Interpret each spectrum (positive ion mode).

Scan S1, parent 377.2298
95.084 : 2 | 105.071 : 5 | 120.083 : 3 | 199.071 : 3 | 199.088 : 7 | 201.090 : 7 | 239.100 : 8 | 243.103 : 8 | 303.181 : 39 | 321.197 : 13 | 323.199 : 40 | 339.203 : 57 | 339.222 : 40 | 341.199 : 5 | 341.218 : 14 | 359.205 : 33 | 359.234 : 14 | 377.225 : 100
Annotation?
Precursor loses 3 H2O to 323.199. Fragments with one fitting formula: 105.071 C8H9+. RT = 1278 s

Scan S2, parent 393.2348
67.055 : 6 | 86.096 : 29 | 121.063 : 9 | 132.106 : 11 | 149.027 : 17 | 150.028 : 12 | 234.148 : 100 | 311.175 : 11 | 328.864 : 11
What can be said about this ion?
Fragments with one fitting formula: 86.096 C5H12N+, 67.055 C5H7+. Commonly read as 86.096 (leucine or isoleucine immonium), though other structures fit. RT = 1286 s

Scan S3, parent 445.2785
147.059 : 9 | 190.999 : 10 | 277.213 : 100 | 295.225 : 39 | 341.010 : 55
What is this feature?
Best ion formula, uncertain: C23H41O8+. RT = 1286 s

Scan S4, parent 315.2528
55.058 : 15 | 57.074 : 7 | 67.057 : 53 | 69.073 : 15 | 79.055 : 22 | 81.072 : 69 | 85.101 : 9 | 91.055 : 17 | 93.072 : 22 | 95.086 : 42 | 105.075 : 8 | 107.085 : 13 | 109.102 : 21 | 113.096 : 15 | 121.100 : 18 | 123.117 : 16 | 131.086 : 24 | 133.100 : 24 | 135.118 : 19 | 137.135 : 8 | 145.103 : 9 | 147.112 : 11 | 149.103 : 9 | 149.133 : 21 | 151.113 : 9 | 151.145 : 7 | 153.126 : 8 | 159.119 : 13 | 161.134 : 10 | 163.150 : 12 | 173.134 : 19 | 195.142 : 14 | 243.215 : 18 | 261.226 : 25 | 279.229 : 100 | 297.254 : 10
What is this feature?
Best ion formula, uncertain: C18H35O4+. This ion alone may not settle the call. RT = 1290 s

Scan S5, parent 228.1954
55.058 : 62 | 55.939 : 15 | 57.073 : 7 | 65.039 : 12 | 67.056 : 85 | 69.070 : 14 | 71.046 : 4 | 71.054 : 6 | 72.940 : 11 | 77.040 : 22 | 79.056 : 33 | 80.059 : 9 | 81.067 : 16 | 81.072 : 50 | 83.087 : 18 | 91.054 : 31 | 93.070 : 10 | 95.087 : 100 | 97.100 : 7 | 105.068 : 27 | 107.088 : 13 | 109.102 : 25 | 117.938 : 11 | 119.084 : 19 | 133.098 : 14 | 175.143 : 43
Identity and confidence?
Ion formula C13H26NO2+; adduct and structure open. A better scan would help confirm this. Some main peaks are unassigned, so the spectrum may be mixed. RT = 1294 s

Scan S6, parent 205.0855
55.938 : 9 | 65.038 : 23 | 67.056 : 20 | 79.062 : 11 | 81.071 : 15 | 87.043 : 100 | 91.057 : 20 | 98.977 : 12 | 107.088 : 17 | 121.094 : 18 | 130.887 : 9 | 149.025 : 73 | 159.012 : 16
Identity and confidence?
Ion formula C12H13O3+; adduct and structure open. A better scan would help confirm this. Some main peaks are unassigned, so the spectrum may be mixed. RT = 1297 s

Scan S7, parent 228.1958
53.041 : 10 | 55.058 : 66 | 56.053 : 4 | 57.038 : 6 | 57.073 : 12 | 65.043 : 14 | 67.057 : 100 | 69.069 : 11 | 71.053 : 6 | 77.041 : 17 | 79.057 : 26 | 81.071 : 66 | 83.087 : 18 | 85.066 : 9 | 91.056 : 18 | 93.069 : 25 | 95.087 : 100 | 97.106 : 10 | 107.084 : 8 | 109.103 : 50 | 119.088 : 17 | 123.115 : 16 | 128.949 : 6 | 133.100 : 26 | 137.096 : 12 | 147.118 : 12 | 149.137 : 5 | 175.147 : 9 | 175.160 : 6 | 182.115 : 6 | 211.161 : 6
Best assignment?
Ion formula C13H26NO2+; adduct and structure open. A better scan would help confirm this. Some main peaks are unassigned, so the spectrum may be mixed. RT = 1297 s

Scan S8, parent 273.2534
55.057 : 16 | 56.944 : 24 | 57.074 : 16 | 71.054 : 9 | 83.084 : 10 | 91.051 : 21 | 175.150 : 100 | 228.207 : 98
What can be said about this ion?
Tentative formulas, best first: C15H33N2O2+ (33% of fragment height). RT = 1297 s

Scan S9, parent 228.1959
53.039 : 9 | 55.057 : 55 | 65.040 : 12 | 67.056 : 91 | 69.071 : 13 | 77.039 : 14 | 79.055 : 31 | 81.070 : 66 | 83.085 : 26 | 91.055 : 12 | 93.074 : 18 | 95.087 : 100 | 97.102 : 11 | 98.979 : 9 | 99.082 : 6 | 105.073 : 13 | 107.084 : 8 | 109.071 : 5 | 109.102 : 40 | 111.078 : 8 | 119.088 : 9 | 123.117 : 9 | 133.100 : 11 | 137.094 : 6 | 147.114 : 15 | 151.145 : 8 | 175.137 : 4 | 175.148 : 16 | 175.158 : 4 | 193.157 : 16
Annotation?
Ion formula C13H26NO2+; adduct and structure open. Some main peaks are unassigned, so the spectrum may be mixed. RT = 1299 s

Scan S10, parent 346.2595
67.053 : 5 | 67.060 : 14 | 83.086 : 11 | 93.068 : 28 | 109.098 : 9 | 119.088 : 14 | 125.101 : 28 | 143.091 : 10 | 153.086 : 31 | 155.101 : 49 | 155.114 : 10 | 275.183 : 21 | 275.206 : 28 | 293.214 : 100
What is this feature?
Best ion formula, uncertain: C18H36NO5+. A better scan would help confirm this. Some main peaks are unassigned, so the spectrum may be mixed. RT = 1299 s

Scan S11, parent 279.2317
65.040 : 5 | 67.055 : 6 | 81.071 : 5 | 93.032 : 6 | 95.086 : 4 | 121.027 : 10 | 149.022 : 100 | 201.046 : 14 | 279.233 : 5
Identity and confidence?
Ion formula C18H31O2+; adduct and structure open. A better scan would help confirm this. Some main peaks are unassigned, so the spectrum may be mixed. RT = 1301 s

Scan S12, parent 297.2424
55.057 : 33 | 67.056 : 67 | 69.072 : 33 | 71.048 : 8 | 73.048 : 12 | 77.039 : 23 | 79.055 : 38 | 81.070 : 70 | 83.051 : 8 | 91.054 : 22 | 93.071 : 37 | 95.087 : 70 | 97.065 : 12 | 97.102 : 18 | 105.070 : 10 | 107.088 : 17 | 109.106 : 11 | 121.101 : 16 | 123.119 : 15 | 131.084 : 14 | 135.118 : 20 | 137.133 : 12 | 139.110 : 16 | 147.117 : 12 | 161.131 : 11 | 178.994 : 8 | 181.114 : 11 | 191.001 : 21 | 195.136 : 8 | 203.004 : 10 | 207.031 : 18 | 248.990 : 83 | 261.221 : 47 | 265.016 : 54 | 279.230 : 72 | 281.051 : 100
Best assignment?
Best ion formula, uncertain: C18H33O3+. Some main peaks are unassigned, so the spectrum may be mixed. RT = 1301 s

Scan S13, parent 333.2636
55.057 : 18 | 67.056 : 34 | 69.073 : 15 | 79.056 : 18 | 81.072 : 47 | 83.086 : 6 [C6H11+] | 91.055 : 8 [C7H7+] | 93.072 : 15 | 95.087 : 36 | 97.101 : 5 [C7H13+] | 107.086 : 11 [C8H11+] | 109.102 : 15 [C8H13+] | 119.088 : 6 | 121.101 : 13 [C9H13+] | 123.117 : 11 [C9H15+] | 131.085 : 7 [C10H11+] | 133.101 : 8 [C10H13+] | 135.117 : 15 [C10H15+ (C8H22O5 lost)] | 137.133 : 12 [C10H17+ (C8H20O5 lost)] | 139.111 : 10 [C9H15O+ (C9H22O4 lost)] | 145.102 : 5 [C11H13+ (C7H24O5 lost)] | 147.115 : 6 | 149.095 : 7 [C10H13O+ (C8H24O4 lost)] | 149.132 : 10 [C11H17+ (C7H20O5 lost)] | 151.149 : 6 [C11H19+ (C7H18O5 lost)] | 159.117 : 7 [C12H15+ (C6H22O5 lost)] | 161.133 : 6 [C12H17+ (C6H20O5 lost)] | 163.150 : 8 [C12H19+ (C6H18O5 lost)] | 173.132 : 11 [C13H17+ (C5H20O5 lost)] | 185.119 : 6 | 187.149 : 6 | 223.168 : 5 | 243.211 : 14 [C18H27+ (H10O5 lost)] | 261.223 : 39 [C18H29O+ (H8O4 lost)] | 279.232 : 100 [C18H31O2+ (3 H2O lost)] | 297.236 : 8
Identity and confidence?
Best ion formula, uncertain: C18H37O5+. This ion alone may not settle the call. Confidence 0.85. RT = 1302 s

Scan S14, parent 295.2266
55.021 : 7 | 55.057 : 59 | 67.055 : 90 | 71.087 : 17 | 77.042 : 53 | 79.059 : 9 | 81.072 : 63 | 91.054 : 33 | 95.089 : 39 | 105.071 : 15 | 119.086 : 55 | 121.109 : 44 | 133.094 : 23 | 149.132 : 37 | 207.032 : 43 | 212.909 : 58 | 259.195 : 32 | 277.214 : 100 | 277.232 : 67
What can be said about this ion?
Ion formula C18H31O3+; adduct and structure open. RT = 1302 s

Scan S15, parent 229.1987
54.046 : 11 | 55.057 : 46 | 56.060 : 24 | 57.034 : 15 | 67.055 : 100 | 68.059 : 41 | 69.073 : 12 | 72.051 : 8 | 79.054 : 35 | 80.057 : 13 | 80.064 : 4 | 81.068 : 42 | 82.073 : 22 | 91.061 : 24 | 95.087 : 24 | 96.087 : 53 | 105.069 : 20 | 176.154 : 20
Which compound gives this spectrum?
Ion formula C13H26NO2+; adduct and structure open. What was isolated is the M+1 isotope of that ion. RT = 1303 s

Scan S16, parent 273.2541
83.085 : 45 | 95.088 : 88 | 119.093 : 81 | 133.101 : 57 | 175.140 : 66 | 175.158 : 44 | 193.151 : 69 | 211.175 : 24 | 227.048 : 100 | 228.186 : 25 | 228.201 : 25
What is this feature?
Fragments with one fitting formula: 83.085 C6H11+. RT = 1306 s

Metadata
Source given for the study: vinegar
Instrument: Agilent 5977B,  TripleTOF5600
This injection: material: commercial vinegar
Title: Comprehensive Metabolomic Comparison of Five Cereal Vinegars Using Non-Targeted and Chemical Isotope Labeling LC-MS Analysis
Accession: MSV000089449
